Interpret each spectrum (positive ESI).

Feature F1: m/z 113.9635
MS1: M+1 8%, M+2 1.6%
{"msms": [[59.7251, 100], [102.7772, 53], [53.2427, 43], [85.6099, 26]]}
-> Likely inorganic or metal-containing ion. A better scan would help confirm this. RT 224 s. Collision energy 15.

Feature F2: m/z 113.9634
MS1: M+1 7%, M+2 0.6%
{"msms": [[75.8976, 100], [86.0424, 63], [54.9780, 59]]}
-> Likely inorganic or metal-containing ion. A better scan would help confirm this. RT 174 s. Collision energy 15.

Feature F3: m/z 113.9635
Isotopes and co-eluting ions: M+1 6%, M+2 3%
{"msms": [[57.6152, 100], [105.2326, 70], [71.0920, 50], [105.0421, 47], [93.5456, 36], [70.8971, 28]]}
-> Likely inorganic or metal-containing ion. A better scan would help confirm this. RT 234 s. Collision energy 15.

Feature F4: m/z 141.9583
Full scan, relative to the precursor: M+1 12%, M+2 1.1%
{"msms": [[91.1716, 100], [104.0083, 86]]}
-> Likely inorganic or metal-containing ion. A better scan would help confirm this. RT 41 s. Collision energy 15.

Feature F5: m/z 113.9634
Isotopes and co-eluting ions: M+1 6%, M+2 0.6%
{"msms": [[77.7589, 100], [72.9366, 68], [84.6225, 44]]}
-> Likely inorganic or metal-containing ion. A better scan would help confirm this. RT 182 s. Collision energy 15.

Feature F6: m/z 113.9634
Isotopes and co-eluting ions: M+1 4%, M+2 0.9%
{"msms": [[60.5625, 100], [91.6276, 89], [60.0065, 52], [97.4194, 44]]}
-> Likely inorganic or metal-containing ion. A better scan would help confirm this. RT 165 s. Collision energy 15.

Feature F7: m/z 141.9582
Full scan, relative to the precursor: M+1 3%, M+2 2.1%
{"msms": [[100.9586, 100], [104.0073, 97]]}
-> Likely inorganic or metal-containing ion. A better scan would help confirm this. RT 37 s. Collision energy 15.

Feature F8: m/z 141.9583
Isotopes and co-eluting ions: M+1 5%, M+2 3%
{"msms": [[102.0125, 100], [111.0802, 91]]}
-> Likely inorganic or metal-containing ion. A better scan would help confirm this. RT 35 s. Collision energy 15.

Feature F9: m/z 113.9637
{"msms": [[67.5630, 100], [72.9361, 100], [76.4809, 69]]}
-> Likely inorganic or metal-containing ion. A better scan would help confirm this. RT 172 s. Collision energy 15.

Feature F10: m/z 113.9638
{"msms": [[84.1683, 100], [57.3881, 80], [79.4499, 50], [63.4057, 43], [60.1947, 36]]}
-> Likely inorganic or metal-containing ion. A better scan would help confirm this. RT 232 s. Collision energy 15.

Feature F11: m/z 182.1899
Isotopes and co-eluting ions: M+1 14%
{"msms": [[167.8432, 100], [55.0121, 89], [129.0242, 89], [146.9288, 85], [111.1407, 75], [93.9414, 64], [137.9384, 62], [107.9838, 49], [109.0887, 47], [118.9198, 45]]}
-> Ion formula probably C12H24N+. A better scan would help confirm this. Some main peaks are unassigned, so the spectrum may be mixed. RT 438 s. Collision energy 15.

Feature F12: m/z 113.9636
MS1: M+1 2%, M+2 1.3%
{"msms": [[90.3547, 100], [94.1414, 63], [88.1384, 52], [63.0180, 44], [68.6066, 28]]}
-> Likely inorganic or metal-containing ion. A better scan would help confirm this. RT 231 s. Collision energy 15.

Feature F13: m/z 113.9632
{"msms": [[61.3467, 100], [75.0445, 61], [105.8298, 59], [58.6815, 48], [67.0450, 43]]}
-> Likely inorganic or metal-containing ion. A better scan would help confirm this. RT 221 s. Collision energy 15.

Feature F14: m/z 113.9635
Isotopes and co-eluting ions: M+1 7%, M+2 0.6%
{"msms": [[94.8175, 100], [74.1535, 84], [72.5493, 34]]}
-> Likely inorganic or metal-containing ion. A better scan would help confirm this. RT 161 s. Collision energy 15.

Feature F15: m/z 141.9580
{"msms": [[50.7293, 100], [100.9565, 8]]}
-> Likely inorganic or metal-containing ion. A better scan would help confirm this. RT 32 s. Collision energy 15.

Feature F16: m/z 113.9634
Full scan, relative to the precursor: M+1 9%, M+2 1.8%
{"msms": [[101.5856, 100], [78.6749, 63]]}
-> Likely inorganic or metal-containing ion. A better scan would help confirm this. RT 237 s. Collision energy 15.

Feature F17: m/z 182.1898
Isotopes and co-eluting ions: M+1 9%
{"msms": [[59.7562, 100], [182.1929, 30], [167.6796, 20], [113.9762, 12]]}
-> Ion formula probably C12H24N+. A better scan would help confirm this. Some main peaks are unassigned, so the spectrum may be mixed. RT 434 s. Collision energy 15.

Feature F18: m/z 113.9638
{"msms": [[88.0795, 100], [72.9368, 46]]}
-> Likely inorganic or metal-containing ion. A better scan would help confirm this. RT 233 s. Collision energy 15.

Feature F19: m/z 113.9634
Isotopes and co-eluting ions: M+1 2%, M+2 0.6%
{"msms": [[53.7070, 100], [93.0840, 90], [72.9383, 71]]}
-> Likely inorganic or metal-containing ion. A better scan would help confirm this. RT 171 s. Collision energy 15.

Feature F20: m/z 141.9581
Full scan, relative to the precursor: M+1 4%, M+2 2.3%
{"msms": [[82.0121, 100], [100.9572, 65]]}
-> Likely inorganic or metal-containing ion. A better scan would help confirm this. RT 25 s. Collision energy 15.

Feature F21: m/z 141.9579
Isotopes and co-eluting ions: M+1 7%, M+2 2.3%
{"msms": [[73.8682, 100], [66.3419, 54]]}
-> Likely inorganic or metal-containing ion. A better scan would help confirm this. RT 31 s. Collision energy 15.

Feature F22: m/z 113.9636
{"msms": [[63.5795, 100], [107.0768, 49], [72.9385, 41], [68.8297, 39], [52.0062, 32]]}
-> Likely inorganic or metal-containing ion. A better scan would help confirm this. RT 225 s. Collision energy 15.

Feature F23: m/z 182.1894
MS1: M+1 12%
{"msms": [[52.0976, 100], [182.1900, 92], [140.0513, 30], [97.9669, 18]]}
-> Composition C12H24N+; not identified further. A better scan would help confirm this. Some main peaks are unassigned, so the spectrum may be mixed. RT 435 s. Collision energy 15.

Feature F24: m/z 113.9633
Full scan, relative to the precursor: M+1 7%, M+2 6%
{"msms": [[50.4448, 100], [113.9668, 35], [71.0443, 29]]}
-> Likely inorganic or metal-containing ion. A better scan would help confirm this. RT 183 s. Collision energy 15.

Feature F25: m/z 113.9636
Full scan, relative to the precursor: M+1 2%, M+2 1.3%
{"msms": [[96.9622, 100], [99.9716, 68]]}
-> Likely inorganic or metal-containing ion. A better scan would help confirm this. RT 232 s. Collision energy 15.

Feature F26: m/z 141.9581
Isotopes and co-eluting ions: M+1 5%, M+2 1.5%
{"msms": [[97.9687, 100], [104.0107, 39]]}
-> Likely inorganic or metal-containing ion. A better scan would help confirm this. RT 26 s. Collision energy 15.

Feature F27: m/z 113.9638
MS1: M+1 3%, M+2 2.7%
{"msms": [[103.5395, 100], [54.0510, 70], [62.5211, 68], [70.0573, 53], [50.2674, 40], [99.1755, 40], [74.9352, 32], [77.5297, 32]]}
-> Likely inorganic or metal-containing ion. A better scan would help confirm this. RT 241 s. Collision energy 15.

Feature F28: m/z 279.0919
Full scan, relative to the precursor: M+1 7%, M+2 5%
{"msms": [[201.0460, 100, "C12H10OP+ loss of C6H6"], [279.0914, 89, "C18H16OP+ (precursor)"], [260.0681, 42], [258.9426, 22], [253.7943, 22], [183.0346, 21], [151.1337, 21], [173.0503, 20], [234.1475, 15], [198.1243, 10]]}
-> [M+H]+ of C18H15OP; best candidate, uncertain: Triphenylphosphine oxide, O=P(c1ccccc1)(c1ccccc1)c1ccccc1. Likely class: Benzene and substituted derivatives. RT 427 s. Collision energy 15.
Chance of each structure for C18H15OP [M+H]+: Triphenylphosphine oxide, O=P(c1ccccc1)(c1ccccc1)c1ccccc1: 0.62; other: 0.38

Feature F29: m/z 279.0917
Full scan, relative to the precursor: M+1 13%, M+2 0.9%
{"msms": [[201.0459, 100, "C12H10OP+ loss of C6H6"], [279.0901, 46, "C18H16OP+ (precursor)"], [171.0379, 11], [202.0482, 11], [173.0505, 8], [200.8628, 7], [152.0617, 6], [125.0190, 6], [145.0209, 6], [184.0333, 5]]}
-> Ion C18H16OP+, likely [M+H]+ of C18H15OP; structure open. Likely class: Benzene and substituted derivatives. A better scan would help confirm this. RT 371 s. Collision energy 15.
Chance of each structure for C18H15OP [M+H]+: Triphenylphosphine oxide, O=P(c1ccccc1)(c1ccccc1)c1ccccc1: 0.10; other: 0.90

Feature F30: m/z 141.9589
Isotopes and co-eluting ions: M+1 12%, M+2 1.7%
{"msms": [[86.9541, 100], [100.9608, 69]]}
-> Likely inorganic or metal-containing ion. A better scan would help confirm this. RT 28 s. Collision energy 15.

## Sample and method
Mass spectrometer: Waters SYNAPT G2-S
